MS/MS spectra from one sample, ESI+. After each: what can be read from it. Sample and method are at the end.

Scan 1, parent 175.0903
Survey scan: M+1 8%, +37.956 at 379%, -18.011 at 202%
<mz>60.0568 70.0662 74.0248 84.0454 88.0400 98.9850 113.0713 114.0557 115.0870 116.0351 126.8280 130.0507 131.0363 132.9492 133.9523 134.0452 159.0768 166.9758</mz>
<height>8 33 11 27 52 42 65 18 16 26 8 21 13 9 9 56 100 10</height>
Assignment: By mass alone: 115.0870 C5H11N2O+, 113.0713 C5H9N2O+, 84.0454 C4H6NO+, 70.0662 C4H8N+. Often a marker: 84.0454 (glutamate or glutamine fragment), 70.0662 (proline immonium); isomers are possible. Formula: undetermined. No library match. Observed at 520 s. Collision energy 35.

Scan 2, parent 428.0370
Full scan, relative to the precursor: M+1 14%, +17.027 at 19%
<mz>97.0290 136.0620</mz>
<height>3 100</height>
<assignment>"" "C5H6N5+"</assignment>
Assignment: Tentatively Adenosine 5'-diphosphate, Nc1ncnc2c1ncn2C1OC(COP(=O)(O)OP(=O)(O)O)C(O)C1O (C10H15N5O10P2, [M+H]+). Class: Purine nucleotides. Observed at 523 s. Collision energy 35.
Possible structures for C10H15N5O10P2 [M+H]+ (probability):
69% Adenosine 5'-diphosphate, Nc1ncnc2c1ncn2C1OC(COP(=O)(O)OP(=O)(O)O)C(O)C1O
5% Adenosine 3',5'-diphosphate, Nc1ncnc2c1ncn2C1OC(COP(=O)(O)O)C(OP(=O)(O)O)C1O
26% none of these

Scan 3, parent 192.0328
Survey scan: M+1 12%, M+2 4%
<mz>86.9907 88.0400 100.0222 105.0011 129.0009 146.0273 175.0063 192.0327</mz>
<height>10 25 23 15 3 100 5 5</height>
<assignment>"C3H3OS+" "C3H6NO2+" "C4H6NS+ (loss of C2H4O4)" "C3H5O2S+ (loss of C3H5NO2)" "" "C5H8NO2S+ (loss of CH2O2)" "C6H7O4S+ (loss of NH3)" "precursor"</assignment>
Assignment: Tentatively 2-methyl-1,3-thiazolidine-2,4-dicarboxylic acid, CC1(C(=O)O)NC(C(=O)O)CS1 (C6H9NO4S, [M+H]+). Class: Carboxylic acids and derivatives. Observed at 526 s. Collision energy 35.
Possible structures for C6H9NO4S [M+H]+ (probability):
50% 2-methyl-1,3-thiazolidine-2,4-dicarboxylic acid, CC1(C(=O)O)NC(C(=O)O)CS1
8% 2-(carboxymethyl)-1,3-thiazolidine-4-carboxylic acid, O=C(O)CC1NC(C(=O)O)CS1
5% 2-methyl-1,3-thiazolidine-2,5-dicarboxylic acid, CC1(C(=O)O)NCC(C(=O)O)S1
4% thiomorpholine-3,5-dicarboxylic acid, O=C(O)C1CSCC(C(=O)O)N1
33% none of these

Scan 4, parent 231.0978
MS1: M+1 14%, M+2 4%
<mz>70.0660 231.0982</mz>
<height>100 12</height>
<assignment>"C4H8N+" "precursor"</assignment>
Assignment: [M+H]+ of C9H14N2O5; a weak lead is H-Pro-Asp-OH, O=C(O)CC(NC(=O)C1CCCN1)C(=O)O or something close to it. Observed at 526 s. Collision energy 35.
Possible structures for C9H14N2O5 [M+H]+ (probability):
53% H-Pro-Asp-OH, O=C(O)CC(NC(=O)C1CCCN1)C(=O)O
47% none of these

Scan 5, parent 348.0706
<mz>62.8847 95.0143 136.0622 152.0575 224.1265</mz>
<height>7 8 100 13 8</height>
<assignment>"" "" "C5H6N5+" "C5H6N5O+" ""</assignment>
Assignment: Likely formula C10H14N5O7P ([M+H]+, ion C10H15N5O7P+). Observed at 533 s. Collision energy 35.
Possible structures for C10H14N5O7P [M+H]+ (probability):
30% 2'-Adenylic acid, Nc1ncnc2c1ncn2C1OC(CO)C(O)C1OP(=O)(O)O
24% 3'-AMP, Nc1ncnc2c1ncn2C1OC(CO)C(OP(=O)(O)O)C1O
8% adenosine 5'-monophosphate, Nc1ncnc2c1ncn2C1OC(COP(=O)(O)O)C(O)C1O
38% none of these

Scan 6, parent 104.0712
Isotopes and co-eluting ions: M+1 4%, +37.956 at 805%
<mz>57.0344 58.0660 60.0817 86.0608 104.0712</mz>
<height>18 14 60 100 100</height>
<assignment>"C3H5O+ (loss of CH5NO)" "C3H8N+ (loss of CH2O2)" "C3H10N+ (loss of CO2)" "C4H8NO+ (loss of H2O)" "precursor"</assignment>
Assignment: Likely 3-aminoisobutanoic acid, CC(CN)C(=O)O (C4H9NO2, [M+H]+). Observed at 536 s. Collision energy 35.
Possible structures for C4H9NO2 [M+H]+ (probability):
73% 3-aminoisobutanoic acid, CC(CN)C(=O)O
27% none of these

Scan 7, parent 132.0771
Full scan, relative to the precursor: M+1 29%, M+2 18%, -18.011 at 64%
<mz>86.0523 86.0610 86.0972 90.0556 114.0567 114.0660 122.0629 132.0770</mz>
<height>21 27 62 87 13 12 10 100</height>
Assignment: Neutral losses: H2O to 114.0660. By mass alone: 114.0660 C4H8N3O+, 90.0556 C3H8NO2+, 86.0610 C4H8NO+. Formula: undetermined. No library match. Observed at 536 s. Collision energy 35.

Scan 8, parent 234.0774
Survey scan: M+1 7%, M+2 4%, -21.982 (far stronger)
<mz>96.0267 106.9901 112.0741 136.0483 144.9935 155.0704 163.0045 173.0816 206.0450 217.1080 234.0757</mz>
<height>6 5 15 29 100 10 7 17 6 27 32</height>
<assignment>"" "" "C4H11NNaO+" "" "C3H6NaO3S+ (loss of C4H11NO)" "" "C3H8NaO4S+ (loss of C4H9N)" "" "" "" "precursor"</assignment>
Assignment: Tentatively C[N+](C)(CCO)CCCS(=O)(=O)[O-] (C7H17NO4S, [M+Na]+). Class: Organic sulfonic acids and derivatives. Observed at 539 s. Collision energy 35.
Possible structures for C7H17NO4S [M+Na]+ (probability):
57% C[N+](C)(CCO)CCCS(=O)(=O)[O-]
43% none of these

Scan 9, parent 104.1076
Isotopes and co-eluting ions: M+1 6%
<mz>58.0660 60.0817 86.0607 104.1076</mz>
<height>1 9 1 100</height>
<assignment>"C3H8N+ dimethyliminium" "C3H10N+ protonated trimethylamine" "" "precursor"</assignment>
Assignment: Likely Choline, C[N+](C)(C)CCO (C5H14NO, [M]+). Class: Organonitrogen compounds. Observed at 542 s. Collision energy 35.
Possible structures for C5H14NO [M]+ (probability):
89% Choline, C[N+](C)(C)CCO
11% none of these

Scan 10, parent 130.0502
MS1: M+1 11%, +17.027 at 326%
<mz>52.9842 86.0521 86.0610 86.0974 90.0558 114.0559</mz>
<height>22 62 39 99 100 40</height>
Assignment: Best ion formula, uncertain: C5H8NO3+. Another ion of the same compound would help confirm this. Much of the strong signal is not assigned to this ion. Observed at 549 s. Collision energy 35.

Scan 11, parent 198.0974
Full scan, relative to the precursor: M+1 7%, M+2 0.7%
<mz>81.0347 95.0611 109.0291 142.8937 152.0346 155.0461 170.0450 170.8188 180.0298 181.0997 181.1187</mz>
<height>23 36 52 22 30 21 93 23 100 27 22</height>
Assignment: Composition C6H16NO6+; not identified further. This scan alone may not settle the call. Much of the strong signal is not assigned to this ion. Observed at 549 s. Collision energy 35.

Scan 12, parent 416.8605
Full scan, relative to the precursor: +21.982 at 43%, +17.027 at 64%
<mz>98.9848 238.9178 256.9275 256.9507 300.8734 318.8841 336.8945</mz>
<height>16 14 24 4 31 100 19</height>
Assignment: Likely inorganic or metal-containing ion. Observed at 552 s. Collision energy 35.

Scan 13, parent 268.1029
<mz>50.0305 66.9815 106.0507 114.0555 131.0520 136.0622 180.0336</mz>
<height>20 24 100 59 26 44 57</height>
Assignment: Composition C9H18NO8+; not identified further. This scan alone may not settle the call. Much of the strong signal is not assigned to this ion. The spectrum may be mixed. Observed at 555 s. Collision energy 35.

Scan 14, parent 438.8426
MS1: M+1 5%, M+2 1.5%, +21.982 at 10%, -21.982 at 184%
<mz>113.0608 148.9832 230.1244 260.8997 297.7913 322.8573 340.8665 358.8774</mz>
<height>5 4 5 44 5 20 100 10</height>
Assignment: Likely inorganic or metal-containing ion. Observed at 559 s. Collision energy 35.

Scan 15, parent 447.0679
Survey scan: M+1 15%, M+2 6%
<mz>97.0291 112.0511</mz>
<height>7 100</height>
<assignment>"C5H5O2+" "C4H6N3O+"</assignment>
Assignment: Likely Cdp-ethanolamine, NCCOP(=O)(O)OP(=O)(O)OCC1OC(n2ccc(N)nc2=O)C(O)C1O or a close isomer (C11H20N4O11P2, [M+H]+). Observed at 559 s. Collision energy 35.
Possible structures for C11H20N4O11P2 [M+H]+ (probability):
50% Cdp-ethanolamine, NCCOP(=O)(O)OP(=O)(O)OCC1OC(n2ccc(N)nc2=O)C(O)C1O
4% NCCOP(=O)(OCC1OC(n2ccc(N)nc2=O)C(O)C1O)OP(=O)(O)O
46% none of these

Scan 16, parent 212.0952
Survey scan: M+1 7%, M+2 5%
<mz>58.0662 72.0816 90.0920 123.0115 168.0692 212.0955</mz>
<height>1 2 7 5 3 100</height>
<assignment>"C3H8N+" "C4H10N+" "C4H12NO+" "C3H7O3S+ (loss of C4H11NO)" "C5H14NO3S+ (loss of C2H4O)" "precursor"</assignment>
Assignment: Composition C7H18NO4S+; not identified further. Class: Organic sulfonic acids and derivatives. Observed at 562 s. Collision energy 35.
Possible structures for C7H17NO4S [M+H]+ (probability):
30% C[N+](C)(CCO)CCCS(=O)(=O)[O-]
70% none of these

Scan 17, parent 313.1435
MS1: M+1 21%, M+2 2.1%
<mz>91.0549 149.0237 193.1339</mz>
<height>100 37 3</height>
<assignment>"C7H7+" "C8H5O3+" ""</assignment>
Assignment: Likely Benzyl butyl phthalate, CCCCOC(=O)c1ccccc1C(=O)OCc1ccccc1 or a close isomer (C19H20O4, [M+H]+). Class: Benzene and substituted derivatives. Observed at 562 s. Collision energy 35.
Possible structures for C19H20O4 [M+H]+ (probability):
86% Benzyl butyl phthalate, CCCCOC(=O)c1ccccc1C(=O)OCc1ccccc1
14% none of these

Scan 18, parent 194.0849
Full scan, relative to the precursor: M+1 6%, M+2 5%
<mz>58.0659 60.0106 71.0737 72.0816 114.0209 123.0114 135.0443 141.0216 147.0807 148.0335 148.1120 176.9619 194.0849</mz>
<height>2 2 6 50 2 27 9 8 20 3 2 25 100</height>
<assignment>"" "" "" "C4H10N+" "" "C3H7O3S+ (loss of C4H9N)" "" "" "" "" "" "" "precursor"</assignment>
Assignment: Best ion formula, uncertain: C7H16NO3S+. Observed at 562 s. Collision energy 35.

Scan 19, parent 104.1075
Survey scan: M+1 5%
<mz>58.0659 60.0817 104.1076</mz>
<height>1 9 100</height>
<assignment>"C3H8N+ (loss of C2H6O)" "C3H10N+ (loss of C2H4O)" "precursor"</assignment>
Assignment: Best ion formula, uncertain: C5H14NO+. Observed at 565 s. Collision energy 35.

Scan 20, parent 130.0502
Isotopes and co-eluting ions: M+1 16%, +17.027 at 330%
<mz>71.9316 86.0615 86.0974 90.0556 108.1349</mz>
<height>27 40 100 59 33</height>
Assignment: Composition C5H8NO3+; not identified further. Much of the strong signal is not assigned to this ion. Observed at 572 s. Collision energy 35.

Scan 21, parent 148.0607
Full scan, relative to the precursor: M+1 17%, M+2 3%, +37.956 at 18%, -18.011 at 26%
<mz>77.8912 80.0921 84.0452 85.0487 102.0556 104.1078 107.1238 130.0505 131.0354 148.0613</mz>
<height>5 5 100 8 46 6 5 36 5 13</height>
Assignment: Neutral losses: H2O to 130.0505, CH2O2 to 102.0556, CH2O2 + H2O to 84.0452. By mass alone: 130.0505 C5H8NO3+, 102.0556 C4H8NO2+, 84.0452 C4H6NO+. Often a marker: 84.0452 (glutamate or glutamine fragment); isomers are possible. Formula: undetermined. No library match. Observed at 572 s. Collision energy 35.

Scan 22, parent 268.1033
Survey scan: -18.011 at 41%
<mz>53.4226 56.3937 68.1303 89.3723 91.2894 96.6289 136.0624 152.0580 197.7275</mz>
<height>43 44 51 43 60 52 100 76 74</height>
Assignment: Likely Adenosine, Nc1ncnc2c1ncn2C1OC(CO)C(O)C1O or a close isomer (C10H13N5O4, [M+H]+). Much of the strong signal is not assigned to this ion. Observed at 579 s. Collision energy 35.

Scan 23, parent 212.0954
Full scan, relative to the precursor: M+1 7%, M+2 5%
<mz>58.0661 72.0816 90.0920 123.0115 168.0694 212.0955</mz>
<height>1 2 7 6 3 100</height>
<assignment>"C3H8N+" "C4H10N+" "C4H12NO+" "C3H7O3S+ (loss of C4H11NO)" "C5H14NO3S+ (loss of C2H4O)" "precursor"</assignment>
Assignment: Composition C7H18NO4S+; not identified further. Class: Organic sulfonic acids and derivatives. Observed at 585 s. Collision energy 35.
Possible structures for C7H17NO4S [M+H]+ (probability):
30% C[N+](C)(CCO)CCCS(=O)(=O)[O-]
70% none of these

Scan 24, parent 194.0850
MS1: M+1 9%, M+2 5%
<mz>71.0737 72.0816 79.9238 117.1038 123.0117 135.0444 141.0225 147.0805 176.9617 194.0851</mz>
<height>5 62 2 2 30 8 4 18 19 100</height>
<assignment>"" "C4H10N+" "" "" "C3H7O3S+ (loss of C4H9N)" "" "" "" "" "precursor"</assignment>
Assignment: Best ion formula, uncertain: C7H16NO3S+. Observed at 585 s. Collision energy 35.

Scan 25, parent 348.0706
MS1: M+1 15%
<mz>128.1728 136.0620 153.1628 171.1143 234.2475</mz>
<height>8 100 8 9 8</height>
<assignment>"" "C5H6N5+" "" "C8H15N2O2+" ""</assignment>
Assignment: Likely formula C10H14N5O7P ([M+H]+, ion C10H15N5O7P+). Observed at 589 s. Collision energy 35.
Possible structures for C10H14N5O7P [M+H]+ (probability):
26% 2'-Adenylic acid, Nc1ncnc2c1ncn2C1OC(CO)C(O)C1OP(=O)(O)O
4% adenosine 5'-monophosphate, Nc1ncnc2c1ncn2C1OC(COP(=O)(O)O)C(O)C1O
4% 3'-AMP, Nc1ncnc2c1ncn2C1OC(CO)C(OP(=O)(O)O)C1O
66% none of these

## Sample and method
Sample origin: Mus musculus
Instrument: Thermo Q Exactive Orbitrap
Study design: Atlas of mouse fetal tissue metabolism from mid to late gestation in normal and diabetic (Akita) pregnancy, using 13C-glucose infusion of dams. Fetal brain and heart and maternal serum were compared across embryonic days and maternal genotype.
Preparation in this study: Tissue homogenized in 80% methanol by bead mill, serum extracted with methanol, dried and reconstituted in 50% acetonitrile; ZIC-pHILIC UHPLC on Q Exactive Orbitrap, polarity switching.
Material: fetal heart
Genotype: Akita diabetic dam
Treatment: 13C-glucose infusion of dam for 3 hours
Health: diabetic pregnancy (hyperglycemic)
Time: embryonic day 10
Project: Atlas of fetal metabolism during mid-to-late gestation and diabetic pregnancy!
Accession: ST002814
